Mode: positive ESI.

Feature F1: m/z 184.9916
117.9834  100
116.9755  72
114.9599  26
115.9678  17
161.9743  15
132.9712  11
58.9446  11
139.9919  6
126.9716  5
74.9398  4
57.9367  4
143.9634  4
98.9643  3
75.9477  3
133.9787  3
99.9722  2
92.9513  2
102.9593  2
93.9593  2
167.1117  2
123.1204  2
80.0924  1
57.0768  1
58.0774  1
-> Reads as inorganic or metal-containing ion. Estimated probability 0.80. Elutes at 6.4 min.

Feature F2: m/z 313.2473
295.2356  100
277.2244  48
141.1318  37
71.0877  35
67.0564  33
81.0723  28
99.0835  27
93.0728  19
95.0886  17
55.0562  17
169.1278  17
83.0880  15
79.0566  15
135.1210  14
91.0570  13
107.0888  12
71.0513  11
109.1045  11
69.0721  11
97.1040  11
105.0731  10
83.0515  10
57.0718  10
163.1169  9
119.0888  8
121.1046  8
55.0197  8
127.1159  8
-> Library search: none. Formula: undetermined. Precursor loses H2O to 295.2356, 2 H2O to 277.2244. Elutes at 6.2 min.

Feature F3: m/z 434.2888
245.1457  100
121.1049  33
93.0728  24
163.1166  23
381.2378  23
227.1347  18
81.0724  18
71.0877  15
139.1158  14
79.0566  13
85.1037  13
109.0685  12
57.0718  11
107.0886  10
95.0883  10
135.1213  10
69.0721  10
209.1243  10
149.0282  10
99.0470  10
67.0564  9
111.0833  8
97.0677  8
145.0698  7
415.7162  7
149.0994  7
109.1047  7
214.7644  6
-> Ion formula C23H41NNaO5+; adduct and structure open. This ion alone may not settle the call. Some main peaks are unassigned, so the spectrum may be mixed. Elutes at 6.0 min.

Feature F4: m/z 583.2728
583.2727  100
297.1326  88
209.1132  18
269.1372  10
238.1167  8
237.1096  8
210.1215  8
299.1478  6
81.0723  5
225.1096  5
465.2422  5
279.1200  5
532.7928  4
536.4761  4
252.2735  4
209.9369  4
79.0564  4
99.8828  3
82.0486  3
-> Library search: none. Candidate ion formulas, none certain: C27H44NaO12+ 0.12. Elutes at 6.2 min.

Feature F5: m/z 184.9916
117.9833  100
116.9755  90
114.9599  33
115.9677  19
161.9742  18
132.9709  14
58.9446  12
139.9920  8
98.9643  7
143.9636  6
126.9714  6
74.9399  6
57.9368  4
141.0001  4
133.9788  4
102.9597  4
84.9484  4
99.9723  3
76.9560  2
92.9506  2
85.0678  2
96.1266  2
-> Reads as inorganic or metal-containing ion. Estimated probability 0.80. Elutes at 6.2 min.

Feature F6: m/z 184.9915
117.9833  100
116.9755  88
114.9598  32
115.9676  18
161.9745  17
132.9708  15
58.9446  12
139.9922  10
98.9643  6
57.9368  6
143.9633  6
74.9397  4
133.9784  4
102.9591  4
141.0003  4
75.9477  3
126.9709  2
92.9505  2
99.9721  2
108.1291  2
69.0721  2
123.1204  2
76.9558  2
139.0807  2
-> Reads as inorganic or metal-containing ion. Estimated probability 0.80. Elutes at 6.5 min.

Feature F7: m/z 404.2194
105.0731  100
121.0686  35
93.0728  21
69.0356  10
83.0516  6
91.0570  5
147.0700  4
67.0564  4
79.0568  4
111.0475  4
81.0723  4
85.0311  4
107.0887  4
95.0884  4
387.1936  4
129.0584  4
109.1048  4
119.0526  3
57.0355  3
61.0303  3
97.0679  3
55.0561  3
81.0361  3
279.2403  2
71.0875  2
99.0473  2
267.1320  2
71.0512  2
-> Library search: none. Candidate ion formulas, none certain: C18H34N3O5S+ 0.08. Elutes at 6.4 min.

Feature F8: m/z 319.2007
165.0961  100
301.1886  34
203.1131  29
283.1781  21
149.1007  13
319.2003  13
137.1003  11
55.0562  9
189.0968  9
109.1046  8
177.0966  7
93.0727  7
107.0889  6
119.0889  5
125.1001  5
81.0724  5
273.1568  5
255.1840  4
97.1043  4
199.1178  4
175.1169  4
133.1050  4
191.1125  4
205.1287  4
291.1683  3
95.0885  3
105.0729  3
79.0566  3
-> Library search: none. Formula: undetermined. Precursor loses H2O to 301.1886, 2 H2O to 283.1781. Elutes at 6.3 min.

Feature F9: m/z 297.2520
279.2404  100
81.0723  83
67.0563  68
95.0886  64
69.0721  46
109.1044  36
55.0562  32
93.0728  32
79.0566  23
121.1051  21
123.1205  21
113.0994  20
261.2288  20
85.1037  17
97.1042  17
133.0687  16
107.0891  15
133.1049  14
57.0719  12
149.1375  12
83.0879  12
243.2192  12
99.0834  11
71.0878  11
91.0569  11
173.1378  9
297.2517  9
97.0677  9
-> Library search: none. Formula: undetermined. Precursor loses H2O to 279.2404, 3 H2O to 243.2192. Elutes at 5.9 min.

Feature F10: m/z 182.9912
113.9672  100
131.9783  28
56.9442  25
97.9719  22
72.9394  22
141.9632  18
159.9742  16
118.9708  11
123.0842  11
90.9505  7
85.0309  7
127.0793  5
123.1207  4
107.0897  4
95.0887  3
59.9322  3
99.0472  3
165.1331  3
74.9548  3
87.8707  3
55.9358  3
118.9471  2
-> Reads as inorganic or metal-containing ion. Estimated probability 0.80. Elutes at 6.5 min.

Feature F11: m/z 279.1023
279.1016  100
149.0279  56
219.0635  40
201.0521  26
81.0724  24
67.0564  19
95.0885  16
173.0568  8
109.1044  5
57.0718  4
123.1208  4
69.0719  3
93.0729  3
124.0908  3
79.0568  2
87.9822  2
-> Best ion formula, uncertain: C18H15O3+. May be an in-source fragment. Some main peaks are unassigned, so the spectrum may be mixed. Elutes at 6.5 min.

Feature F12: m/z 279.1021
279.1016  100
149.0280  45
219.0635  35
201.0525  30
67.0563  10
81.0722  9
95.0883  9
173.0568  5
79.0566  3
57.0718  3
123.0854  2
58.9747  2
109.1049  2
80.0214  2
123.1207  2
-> Best ion formula, uncertain: C10H19N2O5S+. This spectrum alone may not be enough to confirm it. Estimated probability 0.63. Elutes at 6.2 min.
Ranked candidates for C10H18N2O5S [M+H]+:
gamma-Glutamylmethionine, CSCCC(NC(=O)CCC(N)C(=O)O)C(=O)O: 32%
not listed: 68%
Fragment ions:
279.1016 C10H19N2O5S+ (precursor)
201.0525 C4H13N2O5S+ loss of C6H6
173.0568 C6H9N2O4+
149.0280 C5H9O3S+

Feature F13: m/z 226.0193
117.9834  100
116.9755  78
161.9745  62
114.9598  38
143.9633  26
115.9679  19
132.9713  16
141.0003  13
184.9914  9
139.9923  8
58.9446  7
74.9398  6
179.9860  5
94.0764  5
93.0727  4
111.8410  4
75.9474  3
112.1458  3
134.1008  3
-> Reads as inorganic or metal-containing ion. Estimated probability 0.80. Elutes at 6.4 min.

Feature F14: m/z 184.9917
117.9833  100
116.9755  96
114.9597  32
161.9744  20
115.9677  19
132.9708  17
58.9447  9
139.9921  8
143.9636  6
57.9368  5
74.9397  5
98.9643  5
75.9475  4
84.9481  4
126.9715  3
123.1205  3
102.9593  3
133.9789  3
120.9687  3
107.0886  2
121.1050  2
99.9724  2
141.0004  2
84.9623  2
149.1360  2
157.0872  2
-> Reads as inorganic or metal-containing ion. Estimated probability 0.80. Elutes at 6.5 min.

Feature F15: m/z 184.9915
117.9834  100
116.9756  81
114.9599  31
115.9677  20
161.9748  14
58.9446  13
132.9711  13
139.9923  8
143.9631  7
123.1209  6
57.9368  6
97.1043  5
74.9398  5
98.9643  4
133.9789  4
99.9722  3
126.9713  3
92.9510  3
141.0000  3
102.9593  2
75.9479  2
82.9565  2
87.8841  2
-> Reads as inorganic or metal-containing ion. Estimated probability 0.80. Elutes at 6.1 min.

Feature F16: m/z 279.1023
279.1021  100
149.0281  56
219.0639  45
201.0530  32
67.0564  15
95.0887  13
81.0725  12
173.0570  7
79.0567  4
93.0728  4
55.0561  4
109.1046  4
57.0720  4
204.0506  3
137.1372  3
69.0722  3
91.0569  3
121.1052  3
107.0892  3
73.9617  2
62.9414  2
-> Best ion formula, uncertain: C10H19N2O5S+. This spectrum alone may not be enough to confirm it. Estimated probability 0.60. Elutes at 6.0 min.
Ranked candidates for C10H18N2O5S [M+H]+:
gamma-Glutamylmethionine, CSCCC(NC(=O)CCC(N)C(=O)O)C(=O)O: 32%
not listed: 68%
Fragment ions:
279.1021 C10H19N2O5S+ (precursor)
201.0530 C4H13N2O5S+ loss of C6H6
173.0570 C6H9N2O4+
149.0281 C8H7NS+•
91.0569 C4H11S+

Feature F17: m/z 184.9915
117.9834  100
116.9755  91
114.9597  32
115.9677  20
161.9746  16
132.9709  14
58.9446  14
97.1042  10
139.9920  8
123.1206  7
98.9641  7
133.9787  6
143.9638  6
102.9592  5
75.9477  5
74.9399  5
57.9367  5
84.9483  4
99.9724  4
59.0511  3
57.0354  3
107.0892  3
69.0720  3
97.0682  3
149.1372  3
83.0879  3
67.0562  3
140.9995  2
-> Reads as inorganic or metal-containing ion. Estimated probability 0.80. Elutes at 6.0 min.

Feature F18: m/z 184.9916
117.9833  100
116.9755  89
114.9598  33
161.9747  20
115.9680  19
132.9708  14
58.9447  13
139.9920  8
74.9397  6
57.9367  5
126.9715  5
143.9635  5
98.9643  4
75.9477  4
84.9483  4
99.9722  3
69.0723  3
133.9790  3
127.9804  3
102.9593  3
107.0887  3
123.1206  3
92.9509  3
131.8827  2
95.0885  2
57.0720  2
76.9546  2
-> Reads as inorganic or metal-containing ion. Estimated probability 0.80. Elutes at 6.2 min.

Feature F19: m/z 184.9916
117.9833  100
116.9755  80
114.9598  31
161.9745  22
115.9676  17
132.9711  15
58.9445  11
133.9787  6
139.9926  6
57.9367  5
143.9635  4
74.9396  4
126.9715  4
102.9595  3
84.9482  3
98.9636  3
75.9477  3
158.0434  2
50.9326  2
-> Reads as inorganic or metal-containing ion. Estimated probability 0.80. Elutes at 6.3 min.

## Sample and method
Source: Mus musculus
Mass spectrometer: Q Exactive
Title: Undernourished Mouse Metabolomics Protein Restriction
